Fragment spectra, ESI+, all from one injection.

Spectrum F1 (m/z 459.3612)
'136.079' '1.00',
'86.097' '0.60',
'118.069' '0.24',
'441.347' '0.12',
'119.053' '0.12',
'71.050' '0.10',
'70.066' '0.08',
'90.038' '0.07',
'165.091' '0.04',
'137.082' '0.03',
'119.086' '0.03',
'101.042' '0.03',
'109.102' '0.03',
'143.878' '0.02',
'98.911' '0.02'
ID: Likely formula C25H50N2O3S ([M+H]+, ion C25H51N2O3S+). A better scan would help confirm this. It comes off at 449 s.

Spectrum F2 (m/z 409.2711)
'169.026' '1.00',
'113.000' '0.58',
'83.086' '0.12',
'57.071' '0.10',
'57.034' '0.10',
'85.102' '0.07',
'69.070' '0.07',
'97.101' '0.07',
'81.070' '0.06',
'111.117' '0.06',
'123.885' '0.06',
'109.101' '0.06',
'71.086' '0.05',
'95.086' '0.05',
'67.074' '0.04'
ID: Likely formula C20H41O6P ([M+H]+, ion C20H42O6P+). It comes off at 450 s.
Ranked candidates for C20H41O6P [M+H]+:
CCCCCCCCCCCCCCCC1OCC(COP(=O)(O)OC)O1 (in silico): 19%
not listed: 81%

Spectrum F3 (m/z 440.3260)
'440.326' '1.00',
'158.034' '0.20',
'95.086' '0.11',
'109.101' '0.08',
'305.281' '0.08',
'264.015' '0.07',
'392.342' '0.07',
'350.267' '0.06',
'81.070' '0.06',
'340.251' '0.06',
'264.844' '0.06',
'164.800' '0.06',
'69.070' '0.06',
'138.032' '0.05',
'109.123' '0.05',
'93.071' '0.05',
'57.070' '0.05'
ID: Fragments with one fitting formula: 109.101 C8H13+, 95.086 C7H11+, 81.070 C6H9+, 69.070 C5H9+, 57.070 C4H9+. Formula: undetermined. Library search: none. It comes off at 489 s.

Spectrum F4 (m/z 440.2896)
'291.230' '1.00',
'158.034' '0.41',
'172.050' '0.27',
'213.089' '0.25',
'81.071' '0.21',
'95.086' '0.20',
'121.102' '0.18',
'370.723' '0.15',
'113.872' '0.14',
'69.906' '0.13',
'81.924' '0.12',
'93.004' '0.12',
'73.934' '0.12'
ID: Fragments with one fitting formula: 121.102 C9H13+, 95.086 C7H11+. Formula: undetermined. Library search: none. It comes off at 499 s.

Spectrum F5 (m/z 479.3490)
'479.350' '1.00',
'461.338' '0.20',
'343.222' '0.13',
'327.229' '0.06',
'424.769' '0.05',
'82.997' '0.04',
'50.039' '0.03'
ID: Ion formula probably C30H48NaO3+. It comes off at 502 s.

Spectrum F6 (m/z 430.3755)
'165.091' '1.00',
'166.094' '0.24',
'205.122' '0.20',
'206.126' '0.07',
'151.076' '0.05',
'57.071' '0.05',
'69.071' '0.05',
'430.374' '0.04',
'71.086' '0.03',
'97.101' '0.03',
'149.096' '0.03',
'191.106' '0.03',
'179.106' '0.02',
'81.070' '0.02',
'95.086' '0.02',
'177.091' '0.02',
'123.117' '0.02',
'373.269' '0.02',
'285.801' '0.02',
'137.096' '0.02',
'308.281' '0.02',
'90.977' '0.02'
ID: Likely formula C29H48O2 ([M+H]+, ion C29H49O2+). The selected precursor is its M+1 isotope peak. It comes off at 522 s.

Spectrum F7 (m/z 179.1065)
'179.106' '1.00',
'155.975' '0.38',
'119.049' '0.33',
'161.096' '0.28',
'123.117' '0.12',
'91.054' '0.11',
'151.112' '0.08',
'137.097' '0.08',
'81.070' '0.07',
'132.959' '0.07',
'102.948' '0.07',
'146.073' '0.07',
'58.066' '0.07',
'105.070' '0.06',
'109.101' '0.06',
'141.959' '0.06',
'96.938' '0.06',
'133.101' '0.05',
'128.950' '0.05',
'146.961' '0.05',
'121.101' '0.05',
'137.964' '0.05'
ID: Losses from the precursor: H2O to 161.096, CO to 151.112, C2H2O to 137.097, CH2O2 to 133.101. Likely formula C11H14O2 ([M+H]+, ion C11H15O2+). It comes off at 523 s.

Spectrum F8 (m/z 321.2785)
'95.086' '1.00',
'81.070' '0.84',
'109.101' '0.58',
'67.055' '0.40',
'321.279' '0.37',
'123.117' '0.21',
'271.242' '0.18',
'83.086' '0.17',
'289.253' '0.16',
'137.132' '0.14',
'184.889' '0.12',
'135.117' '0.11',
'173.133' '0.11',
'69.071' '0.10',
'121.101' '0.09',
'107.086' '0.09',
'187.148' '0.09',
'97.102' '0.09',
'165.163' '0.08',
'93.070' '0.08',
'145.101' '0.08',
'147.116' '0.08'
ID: Losses from the precursor: CH4O to 289.253. Tentatively the lipid FA 20:2;O methyl ester (C21H38O3, [M+H-H2O]+). It comes off at 538 s.

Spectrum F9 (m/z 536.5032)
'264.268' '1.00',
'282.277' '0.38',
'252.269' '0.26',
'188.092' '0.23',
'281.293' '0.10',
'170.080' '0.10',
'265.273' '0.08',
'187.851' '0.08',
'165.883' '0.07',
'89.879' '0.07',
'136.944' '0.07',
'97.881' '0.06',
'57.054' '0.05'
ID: Composition C34H66NO3+; not identified further. A better scan would help confirm this. It comes off at 549 s.

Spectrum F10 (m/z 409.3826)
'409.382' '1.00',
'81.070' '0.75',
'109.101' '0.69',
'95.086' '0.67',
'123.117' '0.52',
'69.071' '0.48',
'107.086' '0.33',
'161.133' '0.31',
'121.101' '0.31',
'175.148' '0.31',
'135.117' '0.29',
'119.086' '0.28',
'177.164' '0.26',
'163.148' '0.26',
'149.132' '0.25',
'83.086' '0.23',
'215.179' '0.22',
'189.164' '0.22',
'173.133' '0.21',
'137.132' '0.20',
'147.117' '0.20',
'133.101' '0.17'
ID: Ion formula probably C30H49+. This spectrum alone may not be enough to confirm it. It comes off at 579 s.

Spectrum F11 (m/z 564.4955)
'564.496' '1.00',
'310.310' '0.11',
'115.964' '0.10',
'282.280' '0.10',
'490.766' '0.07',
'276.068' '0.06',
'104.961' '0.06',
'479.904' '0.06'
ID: Composition C33H67NNaO4+; not identified further. This ion alone may not settle the call. It comes off at 579 s.

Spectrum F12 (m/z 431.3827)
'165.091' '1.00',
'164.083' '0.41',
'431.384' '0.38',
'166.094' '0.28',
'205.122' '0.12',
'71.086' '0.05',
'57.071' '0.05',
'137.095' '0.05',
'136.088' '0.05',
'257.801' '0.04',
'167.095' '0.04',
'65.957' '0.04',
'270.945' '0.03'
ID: Fragments with one fitting formula: 71.086 C5H11+. Formula candidates: C24H51N2O4+ 0.12. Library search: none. It comes off at 599 s.

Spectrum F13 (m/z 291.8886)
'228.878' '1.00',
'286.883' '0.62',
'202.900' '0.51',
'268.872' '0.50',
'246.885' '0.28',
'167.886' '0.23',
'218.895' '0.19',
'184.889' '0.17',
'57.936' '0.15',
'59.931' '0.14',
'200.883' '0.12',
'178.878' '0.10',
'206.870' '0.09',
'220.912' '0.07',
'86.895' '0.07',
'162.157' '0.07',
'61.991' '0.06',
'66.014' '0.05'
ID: Likely inorganic or metal-containing ion. It comes off at 717 s.

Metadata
Organism: Rattus norvegicus
Acquired on: Q Exactive
Treatment: prebiotic diet (GOS and polydextrose)
Latitude and longitude as deposited: 42.06 N, 87.67 W
Method: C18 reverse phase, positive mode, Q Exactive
Strain: Sprague Dawley
Material: feces
Extract: methanol-water methanol-water (1:1)
Time: time point 3
Sleep: ad libitum
Study: ONR Primary - Stool and Plasma
Keywords: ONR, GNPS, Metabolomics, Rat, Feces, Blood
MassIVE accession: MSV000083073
